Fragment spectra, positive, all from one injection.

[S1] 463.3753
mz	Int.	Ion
463.3772	100	precursor
445.3655	39	C29H49O3+ (H2O lost)
447.3793	13
139.0744	9	C8H11O2+
167.0716	8
385.3456	7	C27H45O+ (C2H6O3 lost)
446.3712	7
427.3593	7
413.3409	7	C28H45O2+ (CH6O2 lost)
165.0540	4	C9H9O3+
402.3480	4
189.0908	3	C12H13O2+
414.3442	3
85.1030	3
249.1479	3	C15H21O3+
403.3528	3
175.1054	2
222.1471	2
127.0768	2
189.1243	2
95.0868	2
147.0470	2
The ion is C29H51O4+. This scan alone may not settle the call. Confidence 0.93. Elutes at 14.9 min.
Structure candidates for C29H50O4 [M+H]+, most likely first: Alpha-Tocospiro A, CC(=O)C1(O)C(C)=C(C)C(=O)C12CCC(C)(CCCC(C)CCCC(C)CCCC(C)C)O2, p=0.16; CC1=C2CCC(C)(CCCC(C)CCCC(C)CCCC(C)C)OC23OC3(C)C(C)(O)C1=O, p=0.04; none of these, p=0.80

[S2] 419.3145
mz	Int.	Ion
149.0231	100	C8H5O3+
127.1478	35	C9H19+
167.0337	32	C8H7O4+
85.1011	30	C6H13+
71.0865	22
293.1760	14
275.1636	13	C17H23O3+
163.1117	8	C11H15O+
150.0261	4
72.0897	4
149.0520	4
Tentatively Diisononyl phthalate, CC(C)CCCCCCOC(=O)c1ccccc1C(=O)OCCCCCCC(C)C or a related isomer (C26H42O4, [M+H]+). Likely class: Benzene and substituted derivatives. Confidence 0.54. Elutes at 15.2 min.
Structure candidates for C26H42O4 [M+H]+, most likely first: Diisononyl phthalate, CC(C)CCCCCCOC(=O)c1ccccc1C(=O)OCCCCCCC(C)C, p=0.54; Bis(3,5,5-trimethylhexyl) phthalate, CC(CCOC(=O)c1ccccc1C(=O)OCCC(C)CC(C)(C)C)CC(C)(C)C, p=0.08; none of these, p=0.38

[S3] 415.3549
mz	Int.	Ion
399.3236	100	C27H43O2+ (CH4 lost)
151.0740	41	C9H11O2+
205.1953	16	C15H25+
149.1296	14
109.0997	13
123.1162	12
159.1177	11
396.3732	10
81.0689	9	C6H9+
151.1137	9
161.1306	9
95.0864	8
191.1031	8
191.1807	8
135.1162	7
177.1654	7
107.0846	6	C8H11+
175.1432	6
203.1783	6	C15H23+
207.1347	6
397.3452	6	C28H45O+ (H2O lost)
137.1329	6	C10H17+
Tentative composition C28H47O2+. Confidence 0.87. Elutes at 14.6 min.
Structure candidates for C28H46O2 [M+H]+, most likely first: Cholesterol Formate, CC(C)CCCC(C)C1CCC2C3CC=C4CC(OC=O)CCC4(C)C3CCC12C, p=0.20; C=C(C)CCCCC(C)(O)C1CCC2C3CC=C4CC(O)CCC4(C)C3CCC21C, p=0.03; none of these, p=0.77

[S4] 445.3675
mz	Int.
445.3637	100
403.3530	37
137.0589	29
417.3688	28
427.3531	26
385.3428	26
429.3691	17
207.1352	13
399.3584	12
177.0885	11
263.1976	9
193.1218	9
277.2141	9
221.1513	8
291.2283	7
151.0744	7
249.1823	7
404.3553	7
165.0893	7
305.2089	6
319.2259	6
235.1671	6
The ion is C29H49O3+. This scan alone may not settle the call. Elutes at 15.5 min.

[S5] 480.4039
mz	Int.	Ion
445.3641	100	C29H49O3+ (H2O + NH3 lost)
446.3672	21
403.3529	10
427.3521	8
417.3678	7
385.3431	6
137.0585	5	C8H9O2+
177.0901	4
399.3581	3
305.2078	3
Likely formula C29H50O4 ([M+NH4]+, ion C29H54NO4+). This scan alone may not settle the call. Confidence 0.85. Elutes at 15.5 min.

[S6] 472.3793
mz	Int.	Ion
455.3510	100	C30H47O3+ (NH3 lost)
437.3413	48	C30H45O2+ (H2O + NH3 lost)
456.3539	26
409.3421	21
221.1551	11
203.1433	10	C14H19O+
438.3422	10
427.3546	8	C29H47O2+ (CH3NO lost)
137.1330	6	C10H17+
419.3338	5
427.3903	5
189.1259	4	C13H17O+
219.2079	4
161.1339	4
121.1028	4
109.0995	4
207.2117	4
81.0772	3
472.3837	3
Tentative composition C30H50NO3+. This scan alone may not settle the call. Confidence 0.81. Elutes at 15.1 min.

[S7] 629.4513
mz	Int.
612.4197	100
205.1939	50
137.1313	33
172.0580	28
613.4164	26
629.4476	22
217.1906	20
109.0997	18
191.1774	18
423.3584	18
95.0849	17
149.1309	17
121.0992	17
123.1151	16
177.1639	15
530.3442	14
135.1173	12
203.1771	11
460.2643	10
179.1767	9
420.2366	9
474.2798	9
Tentative composition C37H61N2O6+. Elutes at 15.5 min.

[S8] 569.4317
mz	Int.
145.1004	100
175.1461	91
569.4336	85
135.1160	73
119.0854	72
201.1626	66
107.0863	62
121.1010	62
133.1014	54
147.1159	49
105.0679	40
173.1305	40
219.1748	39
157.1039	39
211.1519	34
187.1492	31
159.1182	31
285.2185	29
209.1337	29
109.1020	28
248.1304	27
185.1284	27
Low-mass fragments fit 145.1004 C11H13+, 119.0854 C9H11+. Elutes at 14.8 min.

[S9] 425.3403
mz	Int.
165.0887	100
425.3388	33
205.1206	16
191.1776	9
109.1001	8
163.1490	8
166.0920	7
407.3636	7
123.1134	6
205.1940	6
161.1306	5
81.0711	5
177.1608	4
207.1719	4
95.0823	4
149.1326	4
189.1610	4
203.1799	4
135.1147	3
Tentative composition C29H45O2+. This ion alone may not settle the call. Some main peaks are unassigned, so the spectrum may be mixed. Elutes at 15.5 min.

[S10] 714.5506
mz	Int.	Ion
534.4855	100	C34H64NO3+
262.2514	87	C18H32N+
696.5378	74	C40H74NO8+ (H2O lost)
516.4764	56	C34H62NO2+
535.4926	24
697.5467	22	C40H75NO8+•
263.2517	14
517.4770	14
504.4760	11	C33H62NO2+
272.2566	9	C16H34NO2+
280.2590	9
518.4955	7
233.2244	5	C17H29+
534.5505	5
245.2191	4
505.4776	3
Likely formula C40H75NO9 ([M+H]+, ion C40H76NO9+). Likely class: Sphingolipids. Confidence 0.95. Elutes at 14.6 min.

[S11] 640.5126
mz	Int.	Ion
313.2719	100	C19H37O3+
587.4655	56	C37H63O5+ (2 H2O + NH3 lost)
275.1988	55	C18H27O2+
349.2363	53	C21H33O4+
257.1890	30	C18H25O+
227.1279	16	C12H19O4+
159.1179	15
467.3698	13	C28H51O5+
314.2747	12
185.1301	12
239.1762	11
331.2256	10	C21H31O3+
145.1004	10	C11H13+
350.2416	10
173.1326	9
588.4676	9
203.1413	9
133.1018	8
219.1736	8	C15H23O+
605.4784	8
95.0849	8	C7H11+
147.1133	7
Tentative composition C37H70NO7+. Elutes at 15.3 min.

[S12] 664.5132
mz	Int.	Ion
335.2549	100	C19H36NaO3+
529.3845	99
613.4757	29
261.2195	27	C18H29O+
530.3895	25
489.3528	24	C28H50NaO5+
351.2487	13	C19H36NaO4+
93.0699	12	C7H9+
337.2724	11	C21H37O3+
121.0995	11
95.0850	11	C7H11+
149.1312	10
259.2010	10
135.1161	10
107.0835	10
243.2109	10	C18H27+
81.0696	9	C6H9+
109.0999	8	C8H13+
336.2626	8
277.2124	8	C16H30NaO2+
133.1008	8
333.2404	7
Tentative composition C37H71NNaO7+. This ion alone may not settle the call. Confidence 0.73. Elutes at 15.4 min.

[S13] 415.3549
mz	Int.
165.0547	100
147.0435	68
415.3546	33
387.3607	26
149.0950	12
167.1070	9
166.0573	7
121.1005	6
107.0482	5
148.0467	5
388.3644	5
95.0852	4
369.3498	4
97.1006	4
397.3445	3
Losses from the precursor: CO to 387.3607. Elutes at 15.2 min.

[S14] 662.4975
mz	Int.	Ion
335.2577	100	C21H35O3+
489.3568	96	C30H49O5+
611.4640	56
333.2390	37
259.2064	35
109.1004	20	C8H13+
490.3623	20
349.2360	20	C21H33O4+
261.2189	17
121.1009	17
147.1165	16
107.0840	13
135.1170	12
95.0854	12	C7H11+
241.1961	12
133.1007	12
119.0850	12	C9H11+
93.0685	12
336.2592	12
529.3876	11	C33H53O5+
161.1319	11
159.1175	10
Tentative composition C39H68NO7+. Elutes at 14.8 min.

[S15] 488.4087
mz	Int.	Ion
453.3702	100	C31H49O2+ (H2O + NH3 lost)
435.3629	40
454.3775	20	C31H50O2+•
149.1354	9
436.3582	9
123.1171	8
163.1485	8
471.3842	8
187.1476	8	C14H19+
351.2682	7
161.1312	6
205.1607	6
217.1898	6
429.3689	6
173.1302	5
121.0996	5
205.1921	5
453.4480	5
231.2081	5
145.1006	5	C11H13+
369.2773	5
175.1485	5
Likely formula C31H50O3 ([M+NH4]+, ion C31H54NO3+). This scan alone may not settle the call. Confidence 0.90. Elutes at 14.6 min.

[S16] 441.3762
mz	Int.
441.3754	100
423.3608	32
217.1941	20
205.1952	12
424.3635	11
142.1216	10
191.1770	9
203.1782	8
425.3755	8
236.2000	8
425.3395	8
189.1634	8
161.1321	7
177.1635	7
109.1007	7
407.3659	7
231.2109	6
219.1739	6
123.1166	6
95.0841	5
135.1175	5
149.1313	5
Low-mass fragments fit 109.1007 C8H13+. Elutes at 14.6 min.

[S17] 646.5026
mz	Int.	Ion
335.2565	100	C21H35O3+
333.2424	65	C21H33O3+
259.2052	60	C18H27O+
611.4651	58	C39H63O5+ (H2O + NH3 lost)
277.1801	22	C17H25O3+
241.1952	17	C18H25+
261.2195	16	C18H29O+
612.4654	15
147.1164	13
121.1013	13
133.1010	12
336.2607	11
334.2455	10
161.1317	10
159.1163	10	C12H15+
135.1164	9
173.1315	9
593.4576	9
351.2128	9
95.0845	8	C7H11+
149.1326	8
145.0999	7	C11H13+
Tentative composition C39H68NO6+. Elutes at 15.0 min.

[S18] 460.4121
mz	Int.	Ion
425.3781	100	C30H49O+ (H2O + NH3 lost)
407.3660	37	C30H47+ (2 H2O + NH3 lost)
443.3488	33
401.3388	27	C27H45O2+ (C3H9N lost)
203.1786	25	C15H23+
109.1013	24	C8H13+
217.1931	21
123.1151	20
163.1468	19	C12H19+
443.3914	19
426.3810	19
149.1318	17
175.1506	16
189.1623	15	C14H21+
161.1323	15
177.1642	15
207.1716	15
137.1317	14	C10H17+
219.2097	14	C16H27+
121.1009	14
201.1635	13	C15H21+
205.1962	12
Likely formula C30H50O2 ([M+NH4]+, ion C30H54NO2+). This scan alone may not settle the call. Confidence 0.84. Elutes at 14.9 min.

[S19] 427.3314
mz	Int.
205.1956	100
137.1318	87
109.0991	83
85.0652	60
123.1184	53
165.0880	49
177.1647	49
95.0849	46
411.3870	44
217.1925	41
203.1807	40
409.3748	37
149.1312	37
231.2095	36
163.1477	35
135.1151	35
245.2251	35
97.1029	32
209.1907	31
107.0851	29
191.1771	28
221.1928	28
Tentative composition C27H43N2O2+. This ion alone may not settle the call. Elutes at 15.1 min.

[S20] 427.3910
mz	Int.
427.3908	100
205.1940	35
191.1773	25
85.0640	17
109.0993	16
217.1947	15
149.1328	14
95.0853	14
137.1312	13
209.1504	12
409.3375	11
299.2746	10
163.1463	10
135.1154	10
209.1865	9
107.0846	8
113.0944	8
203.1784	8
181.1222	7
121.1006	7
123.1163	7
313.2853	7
The ion is C30H51O+. This scan alone may not settle the call. Elutes at 15.3 min.

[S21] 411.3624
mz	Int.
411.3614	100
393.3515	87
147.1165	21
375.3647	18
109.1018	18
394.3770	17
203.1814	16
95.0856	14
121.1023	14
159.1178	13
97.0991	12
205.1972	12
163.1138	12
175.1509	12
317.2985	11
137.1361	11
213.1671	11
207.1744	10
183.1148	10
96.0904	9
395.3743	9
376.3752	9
Tentative composition C29H47O+. Elutes at 15.1 min.

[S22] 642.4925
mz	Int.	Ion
277.1792	100	C17H25O3+
589.4443	82	C36H61O6+ (2 H2O + NH3 lost)
313.2720	65	C19H37O3+
351.2142	46	C20H31O5+
281.1378	43	C15H21O5+
137.0596	22	C8H9O2+
590.4455	21
607.4532	15	C36H63O7+ (H2O + NH3 lost)
249.1836	9	C16H25O2+
278.1820	9
369.2253	7	C20H33O6+
314.2760	7
295.1903	5	C17H27O4+
231.1730	5	C16H23O+
111.0437	5	C6H7O2+
352.2211	4
282.1392	4
203.1785	3
280.1461	3
Likely formula C36H64O8 ([M+NH4]+, ion C36H68NO8+). Confidence 0.87. Elutes at 14.6 min.

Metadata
Source given for the study: eudicotyledons
Instrument: Maxis II q-TOF
Preparation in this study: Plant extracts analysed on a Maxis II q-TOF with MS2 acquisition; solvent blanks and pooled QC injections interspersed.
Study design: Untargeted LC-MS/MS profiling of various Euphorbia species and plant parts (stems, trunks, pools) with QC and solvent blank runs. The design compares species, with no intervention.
Study: Various plant parts
Accession: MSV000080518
